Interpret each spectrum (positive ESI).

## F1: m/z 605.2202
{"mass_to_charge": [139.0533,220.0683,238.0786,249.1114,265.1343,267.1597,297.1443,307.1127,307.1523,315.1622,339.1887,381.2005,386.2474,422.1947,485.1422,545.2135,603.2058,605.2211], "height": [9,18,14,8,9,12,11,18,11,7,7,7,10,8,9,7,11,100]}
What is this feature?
The ion is C28H38NaO13+. This scan alone may not settle the call. It comes off at 179 s.

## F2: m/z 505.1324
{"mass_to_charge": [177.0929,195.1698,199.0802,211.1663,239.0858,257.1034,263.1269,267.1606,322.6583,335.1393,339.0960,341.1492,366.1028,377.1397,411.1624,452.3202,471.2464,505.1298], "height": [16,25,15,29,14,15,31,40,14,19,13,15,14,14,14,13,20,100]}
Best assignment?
The ion is C22H26NaO12+. This ion alone may not settle the call. It comes off at 190 s.

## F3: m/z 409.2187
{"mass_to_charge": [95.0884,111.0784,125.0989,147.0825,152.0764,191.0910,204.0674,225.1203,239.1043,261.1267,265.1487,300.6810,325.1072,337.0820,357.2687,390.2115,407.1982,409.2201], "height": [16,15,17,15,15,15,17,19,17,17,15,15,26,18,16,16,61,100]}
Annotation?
Unknown. It comes off at 204 s.

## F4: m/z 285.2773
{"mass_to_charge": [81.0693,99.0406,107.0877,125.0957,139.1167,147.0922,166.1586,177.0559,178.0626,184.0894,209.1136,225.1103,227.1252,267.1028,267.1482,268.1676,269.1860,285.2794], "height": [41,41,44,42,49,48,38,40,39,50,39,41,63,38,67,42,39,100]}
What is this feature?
Tentative composition C18H37O2+. This scan alone may not settle the call. Much of the strong signal is not assigned to this ion. It comes off at 221 s.

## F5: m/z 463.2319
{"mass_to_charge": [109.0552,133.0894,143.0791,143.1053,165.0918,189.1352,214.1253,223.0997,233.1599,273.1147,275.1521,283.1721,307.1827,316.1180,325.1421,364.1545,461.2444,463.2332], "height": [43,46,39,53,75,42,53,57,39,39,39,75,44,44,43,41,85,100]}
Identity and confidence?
Tentative composition C25H35O8+. This scan alone may not settle the call. Much of the strong signal is not assigned to this ion. It comes off at 222 s.

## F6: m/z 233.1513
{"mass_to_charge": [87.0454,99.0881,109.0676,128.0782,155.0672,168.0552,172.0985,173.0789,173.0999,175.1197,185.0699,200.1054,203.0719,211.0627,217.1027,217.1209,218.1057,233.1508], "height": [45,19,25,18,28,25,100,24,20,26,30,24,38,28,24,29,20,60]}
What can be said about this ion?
The ion is C13H22NaO2+. This ion alone may not settle the call. Much of the strong signal is not assigned to this ion. It comes off at 223 s.

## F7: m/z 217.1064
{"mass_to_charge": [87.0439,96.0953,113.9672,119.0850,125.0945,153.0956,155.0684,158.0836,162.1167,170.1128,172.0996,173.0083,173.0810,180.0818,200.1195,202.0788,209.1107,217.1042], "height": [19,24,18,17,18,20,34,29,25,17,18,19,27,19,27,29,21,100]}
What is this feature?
Low-mass fragments fit 87.0439 C4H7O2+. It comes off at 226 s.

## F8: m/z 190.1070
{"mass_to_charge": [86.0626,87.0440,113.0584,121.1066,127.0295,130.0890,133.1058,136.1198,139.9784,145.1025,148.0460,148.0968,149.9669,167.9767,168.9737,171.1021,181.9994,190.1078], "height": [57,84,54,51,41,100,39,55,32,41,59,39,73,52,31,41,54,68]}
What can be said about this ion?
Tentative composition C8H16NO4+. This spectrum alone may not be enough to confirm it. Much of the strong signal is not assigned to this ion. It comes off at 257 s.

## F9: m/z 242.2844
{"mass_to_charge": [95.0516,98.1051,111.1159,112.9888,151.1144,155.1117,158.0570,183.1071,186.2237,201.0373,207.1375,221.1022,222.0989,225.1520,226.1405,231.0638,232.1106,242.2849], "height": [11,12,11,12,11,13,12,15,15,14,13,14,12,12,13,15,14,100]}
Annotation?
Tentative composition C16H36N+. Much of the strong signal is not assigned to this ion. It comes off at 265 s.

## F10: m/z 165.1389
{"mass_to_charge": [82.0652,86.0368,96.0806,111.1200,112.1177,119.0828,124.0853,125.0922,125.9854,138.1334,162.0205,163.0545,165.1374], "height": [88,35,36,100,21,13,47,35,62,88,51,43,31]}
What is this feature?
Tentative composition C10H17N2+. This scan alone may not settle the call. Much of the strong signal is not assigned to this ion. It comes off at 269 s.

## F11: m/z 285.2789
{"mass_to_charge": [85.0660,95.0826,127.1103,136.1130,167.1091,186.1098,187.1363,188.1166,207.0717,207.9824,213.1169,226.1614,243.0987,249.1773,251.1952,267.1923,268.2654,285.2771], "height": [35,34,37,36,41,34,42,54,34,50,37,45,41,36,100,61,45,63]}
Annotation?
Tentative composition C18H37O2+. Much of the strong signal is not assigned to this ion. It comes off at 306 s.

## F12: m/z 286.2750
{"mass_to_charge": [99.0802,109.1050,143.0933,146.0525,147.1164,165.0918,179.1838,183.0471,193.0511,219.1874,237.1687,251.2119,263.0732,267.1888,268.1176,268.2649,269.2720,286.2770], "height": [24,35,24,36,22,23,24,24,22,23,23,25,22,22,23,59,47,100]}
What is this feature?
Mass differences fit H2O to 268.2649. It comes off at 314 s.

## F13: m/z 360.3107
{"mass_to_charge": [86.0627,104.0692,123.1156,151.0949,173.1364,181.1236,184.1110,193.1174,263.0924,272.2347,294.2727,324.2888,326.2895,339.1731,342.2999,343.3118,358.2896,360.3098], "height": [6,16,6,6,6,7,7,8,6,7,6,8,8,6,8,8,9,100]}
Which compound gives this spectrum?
Tentative composition C20H42NO4+. This scan alone may not settle the call. It comes off at 315 s.

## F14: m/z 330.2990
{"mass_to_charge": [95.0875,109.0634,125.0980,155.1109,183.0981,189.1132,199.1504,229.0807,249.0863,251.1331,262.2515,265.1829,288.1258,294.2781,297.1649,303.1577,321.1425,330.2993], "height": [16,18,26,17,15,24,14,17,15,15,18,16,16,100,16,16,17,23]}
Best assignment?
Tentative composition C19H40NO3+. This scan alone may not settle the call. Much of the strong signal is not assigned to this ion. It comes off at 315 s.

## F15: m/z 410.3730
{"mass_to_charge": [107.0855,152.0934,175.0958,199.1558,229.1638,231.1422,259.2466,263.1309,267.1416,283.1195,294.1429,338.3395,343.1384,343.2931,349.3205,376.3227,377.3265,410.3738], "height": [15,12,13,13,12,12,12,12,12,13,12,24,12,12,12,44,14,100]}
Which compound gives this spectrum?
Low-mass fragments fit 107.0855 C8H11+. It comes off at 333 s.

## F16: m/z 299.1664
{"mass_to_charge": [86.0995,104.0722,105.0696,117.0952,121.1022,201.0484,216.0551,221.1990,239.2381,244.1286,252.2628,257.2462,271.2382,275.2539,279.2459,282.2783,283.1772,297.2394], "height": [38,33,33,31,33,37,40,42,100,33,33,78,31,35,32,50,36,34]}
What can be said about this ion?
Low-mass fragments fit 121.1022 C9H13+, 105.0696 C8H9+. It comes off at 338 s.

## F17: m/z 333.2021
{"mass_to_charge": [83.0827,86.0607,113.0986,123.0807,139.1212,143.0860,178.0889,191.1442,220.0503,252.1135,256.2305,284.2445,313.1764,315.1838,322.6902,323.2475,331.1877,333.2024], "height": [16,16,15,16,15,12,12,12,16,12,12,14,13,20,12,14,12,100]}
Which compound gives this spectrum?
Tentative composition C18H30NaO4+. This ion alone may not settle the call. It comes off at 354 s.

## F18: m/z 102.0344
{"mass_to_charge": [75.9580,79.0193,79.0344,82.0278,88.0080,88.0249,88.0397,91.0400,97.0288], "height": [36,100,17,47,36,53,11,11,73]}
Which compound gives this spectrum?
Mass differences fit HF to 82.0278. It comes off at 356 s.

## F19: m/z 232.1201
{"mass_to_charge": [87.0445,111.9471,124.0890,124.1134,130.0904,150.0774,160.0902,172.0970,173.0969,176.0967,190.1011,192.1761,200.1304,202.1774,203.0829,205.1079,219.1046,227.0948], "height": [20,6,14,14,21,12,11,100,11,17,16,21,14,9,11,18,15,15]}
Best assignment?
Mass differences fit HCN to 205.1079. Low-mass fragments fit 87.0445 C4H7O2+. It comes off at 358 s.

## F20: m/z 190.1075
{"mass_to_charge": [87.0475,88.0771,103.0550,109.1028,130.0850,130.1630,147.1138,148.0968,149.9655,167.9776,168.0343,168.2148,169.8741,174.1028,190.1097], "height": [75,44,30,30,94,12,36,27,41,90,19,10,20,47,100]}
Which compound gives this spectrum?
Mass differences fit C2H2O to 148.0968, C2H4O2 to 130.0850. Low-mass fragments fit 148.0968 C6H14NO3+. It comes off at 363 s.

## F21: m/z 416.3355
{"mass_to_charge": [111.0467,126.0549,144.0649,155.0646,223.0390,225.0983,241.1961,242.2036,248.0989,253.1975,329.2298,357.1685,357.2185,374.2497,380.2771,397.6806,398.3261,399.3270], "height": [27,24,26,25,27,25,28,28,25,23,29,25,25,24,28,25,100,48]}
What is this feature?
Mass differences fit H2O to 398.3261. Low-mass fragments fit 144.0649 C6H10NO3+. It comes off at 364 s.

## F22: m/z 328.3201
{"mass_to_charge": [93.0712,95.0883,105.0777,129.0698,141.1333,215.0277,228.0997,239.2333,239.2610,269.2224,280.2967,281.3020,283.1663,292.2907,293.3149,310.3100,311.3106,328.3210], "height": [8,14,7,8,8,7,8,9,8,8,8,9,7,15,8,100,19,7], "ann": ["","","","","","","","","","","","","","","","C20H40NO+ loss of H2O","","C20H42NO2+ precursor"]}
Identity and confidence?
Tentative composition C20H42NO2+. It comes off at 367 s.
Ranked candidates for C20H41NO2 [M+H]+: NAE 18:0, CCCCCCCCCCCCCCCCCC(=O)NCCO, p=0.06; N,N-Dimethylsphingosine, CCCCCCCCCCCCCC=CC(O)C(CO)N(C)C, p=0.04; something else, p=0.90

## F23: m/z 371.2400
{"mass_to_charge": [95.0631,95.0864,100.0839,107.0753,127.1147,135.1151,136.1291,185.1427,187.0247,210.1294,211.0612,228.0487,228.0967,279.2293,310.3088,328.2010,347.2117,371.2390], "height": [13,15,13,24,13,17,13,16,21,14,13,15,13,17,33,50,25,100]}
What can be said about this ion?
Low-mass fragments fit 95.0864 C7H11+. It comes off at 374 s.

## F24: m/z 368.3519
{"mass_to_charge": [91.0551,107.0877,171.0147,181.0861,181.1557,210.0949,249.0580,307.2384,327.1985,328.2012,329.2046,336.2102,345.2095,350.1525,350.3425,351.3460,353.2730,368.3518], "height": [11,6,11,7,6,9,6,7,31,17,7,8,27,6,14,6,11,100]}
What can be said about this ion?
Tentative composition C23H46NO2+. It comes off at 382 s.

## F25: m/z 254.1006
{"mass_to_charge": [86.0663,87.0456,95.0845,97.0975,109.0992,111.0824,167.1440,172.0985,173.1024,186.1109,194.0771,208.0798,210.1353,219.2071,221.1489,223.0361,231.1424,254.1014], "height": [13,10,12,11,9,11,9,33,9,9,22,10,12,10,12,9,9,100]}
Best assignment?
Tentative composition C10H17NNaO5+. It comes off at 393 s.

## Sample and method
Organism: Homo sapiens
Instrument: maXis
Preparation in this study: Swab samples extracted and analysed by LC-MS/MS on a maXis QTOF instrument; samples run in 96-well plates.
Material: skin of right hand
Dataset: Amazon skin and environmental samples
Tags: Amazon, skin, environment
